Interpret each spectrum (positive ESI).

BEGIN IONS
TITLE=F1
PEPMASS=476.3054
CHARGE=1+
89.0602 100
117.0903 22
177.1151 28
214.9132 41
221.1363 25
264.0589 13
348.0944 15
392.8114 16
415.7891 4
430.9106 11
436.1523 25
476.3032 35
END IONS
Ion formula probably C20H46NO11+. tR 160 s.
Peak assignments: 89.0602 = C4H9O2+; 117.0903 = C6H13O2+; 177.1151 = C11H15NO+•; 476.3032 = C20H46NO11+ (precursor)

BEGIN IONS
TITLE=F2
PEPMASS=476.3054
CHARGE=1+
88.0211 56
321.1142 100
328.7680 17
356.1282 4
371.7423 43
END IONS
Ion formula probably C20H46NO11+. This scan alone may not settle the call. Much of the strong signal is not assigned to this ion. tR 160 s.

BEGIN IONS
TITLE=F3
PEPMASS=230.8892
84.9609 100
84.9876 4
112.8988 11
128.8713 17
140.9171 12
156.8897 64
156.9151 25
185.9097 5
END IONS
Likely inorganic or metal-containing ion. tR 160 s.

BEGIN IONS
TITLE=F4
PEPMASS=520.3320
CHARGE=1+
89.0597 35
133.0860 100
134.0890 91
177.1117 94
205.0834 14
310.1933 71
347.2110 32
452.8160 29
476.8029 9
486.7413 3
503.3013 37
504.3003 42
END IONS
Ion formula probably C22H50NO12+. tR 161 s.

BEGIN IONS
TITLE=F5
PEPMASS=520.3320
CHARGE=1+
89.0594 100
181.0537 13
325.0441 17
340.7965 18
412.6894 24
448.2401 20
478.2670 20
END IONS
[M+NH4]+ of C22H46O12, probably undecaethylene glycol, OCCOCCOCCOCCOCCOCCOCCOCCOCCOCCOCCO. tR 161 s.
Peak assignments: 89.0594 = C4H9O2+; 448.2401 = C17H38NO12+ (C5H12 lost)
Structure candidates for C22H46O12 [M+NH4]+, most likely first: undecaethylene glycol, OCCOCCOCCOCCOCCOCCOCCOCCOCCOCCOCCO 0.83; none of these 0.17

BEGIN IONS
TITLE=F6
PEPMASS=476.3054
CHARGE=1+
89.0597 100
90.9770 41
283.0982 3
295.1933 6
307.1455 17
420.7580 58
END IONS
[M+NH4]+ of C20H42O11, probably decaethylene glycol, OCCOCCOCCOCCOCCOCCOCCOCCOCCOCCO. tR 161 s.

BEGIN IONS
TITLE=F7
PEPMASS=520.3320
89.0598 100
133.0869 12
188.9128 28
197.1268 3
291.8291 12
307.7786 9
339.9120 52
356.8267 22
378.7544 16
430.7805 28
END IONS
[M+NH4]+ of C22H46O12, probably undecaethylene glycol, OCCOCCOCCOCCOCCOCCOCCOCCOCCOCCOCCO. Much of the strong signal is not assigned to this ion. tR 163 s.

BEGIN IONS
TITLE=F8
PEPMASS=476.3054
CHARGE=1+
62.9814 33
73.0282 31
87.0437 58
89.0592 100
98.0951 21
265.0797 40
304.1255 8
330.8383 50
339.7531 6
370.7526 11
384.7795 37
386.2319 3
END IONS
[M+NH4]+ of C20H42O11, probably decaethylene glycol, OCCOCCOCCOCCOCCOCCOCCOCCOCCOCCO. tR 163 s.

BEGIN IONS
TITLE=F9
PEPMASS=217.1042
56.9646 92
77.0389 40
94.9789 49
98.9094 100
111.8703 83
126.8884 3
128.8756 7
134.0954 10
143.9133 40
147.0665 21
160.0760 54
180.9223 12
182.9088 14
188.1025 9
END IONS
Fragments with one fitting formula: 77.0389 C6H5+. No confident formula. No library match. tR 164 s.

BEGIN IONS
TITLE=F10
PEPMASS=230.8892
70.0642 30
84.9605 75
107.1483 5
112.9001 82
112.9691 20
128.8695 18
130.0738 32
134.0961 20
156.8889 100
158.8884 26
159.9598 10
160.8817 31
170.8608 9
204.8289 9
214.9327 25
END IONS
Likely inorganic or metal-containing ion. tR 164 s.

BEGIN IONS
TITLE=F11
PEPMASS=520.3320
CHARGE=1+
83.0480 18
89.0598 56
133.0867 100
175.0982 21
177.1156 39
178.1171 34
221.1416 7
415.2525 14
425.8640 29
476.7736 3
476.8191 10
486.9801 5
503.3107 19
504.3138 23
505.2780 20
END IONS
Ion formula probably C22H50NO12+. This scan alone may not settle the call. tR 164 s.
Peak assignments: 89.0598 = C4H9O2+; 133.0867 = C6H13O3+; 177.1156 = C11H15NO+•

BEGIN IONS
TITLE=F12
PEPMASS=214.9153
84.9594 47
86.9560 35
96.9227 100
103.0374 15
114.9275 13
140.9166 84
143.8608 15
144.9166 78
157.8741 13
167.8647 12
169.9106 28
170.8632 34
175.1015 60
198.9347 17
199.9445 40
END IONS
Likely inorganic or metal-containing ion. tR 165 s.

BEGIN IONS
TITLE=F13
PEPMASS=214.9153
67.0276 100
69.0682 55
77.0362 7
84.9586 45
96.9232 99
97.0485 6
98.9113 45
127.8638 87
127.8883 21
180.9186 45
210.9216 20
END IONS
Likely inorganic or metal-containing ion. tR 165 s.

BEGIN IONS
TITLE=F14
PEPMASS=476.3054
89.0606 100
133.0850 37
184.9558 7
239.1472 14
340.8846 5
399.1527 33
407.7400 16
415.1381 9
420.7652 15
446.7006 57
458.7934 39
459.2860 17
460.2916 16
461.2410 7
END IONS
[M+NH4]+ of C20H42O11, probably decaethylene glycol, OCCOCCOCCOCCOCCOCCOCCOCCOCCOCCO. Much of the strong signal is not assigned to this ion. tR 165 s.

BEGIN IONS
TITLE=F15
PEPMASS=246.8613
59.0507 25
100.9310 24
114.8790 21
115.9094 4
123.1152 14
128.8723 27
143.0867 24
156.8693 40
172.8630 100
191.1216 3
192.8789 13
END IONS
Likely inorganic or metal-containing ion. tR 166 s.

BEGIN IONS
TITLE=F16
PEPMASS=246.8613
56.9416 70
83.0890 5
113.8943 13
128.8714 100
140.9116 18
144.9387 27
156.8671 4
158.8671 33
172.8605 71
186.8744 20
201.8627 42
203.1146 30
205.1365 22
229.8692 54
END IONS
Likely inorganic or metal-containing ion. tR 166 s.

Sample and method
Species: Tolypocladium inflatum
MS platform: 6545 Q-TOF LC/MS
Preparation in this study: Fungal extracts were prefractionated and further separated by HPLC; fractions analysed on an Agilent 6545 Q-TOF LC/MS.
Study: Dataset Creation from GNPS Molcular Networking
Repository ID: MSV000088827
